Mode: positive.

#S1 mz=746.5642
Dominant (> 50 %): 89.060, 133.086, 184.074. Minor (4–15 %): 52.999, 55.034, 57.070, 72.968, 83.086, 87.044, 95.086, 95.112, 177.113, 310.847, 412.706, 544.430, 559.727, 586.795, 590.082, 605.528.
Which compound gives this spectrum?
By mass alone: 95.086 C7H11+, 89.060 C4H9O2+, 87.044 C4H7O2+, 83.086 C6H11+, 57.070 C4H9+. Possible markers: 89.060 (polyethylene glycol unit). No formula scored well. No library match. It comes off at 432 s.

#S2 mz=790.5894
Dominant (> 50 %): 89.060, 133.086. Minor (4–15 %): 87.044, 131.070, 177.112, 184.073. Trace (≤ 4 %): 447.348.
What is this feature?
Ion formula probably C39H84NO14+. (p = 0.58). It comes off at 433 s.
Assigned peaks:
177.112 C8H17O4+
133.086 C6H13O3+
131.070 C6H11O3+
89.060 C4H9O2+
87.044 C4H7O2+
Possible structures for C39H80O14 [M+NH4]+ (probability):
0.47 CCCCCCCCCCCCCOCCOCCOCCOCCOCCOCCOCCOCCOCCOCCOCCOCCOCCO
0.53 none of these

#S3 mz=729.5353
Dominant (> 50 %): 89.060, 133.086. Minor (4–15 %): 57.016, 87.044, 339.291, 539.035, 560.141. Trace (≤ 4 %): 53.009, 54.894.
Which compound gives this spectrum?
Ion C37H77O13+, likely [M+H]+ of C37H76O13; structure open. This scan alone may not settle the call. (p = 0.76). It comes off at 435 s.
Assigned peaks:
339.291 C21H39O3+
133.086 C6H13O3+
89.060 C4H9O2+
87.044 C4H7O2+
Possible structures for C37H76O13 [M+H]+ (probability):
0.17 CCCCCCCCCCCCCOCCOCCOCCOCCOCCOCCOCCOCCOCCOCCOCCOCCO
0.83 none of these

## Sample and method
Acquired on: Q Exactive
Run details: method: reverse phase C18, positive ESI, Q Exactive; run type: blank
Data set: ABX 3D Mouse Plates 1-16
MassIVE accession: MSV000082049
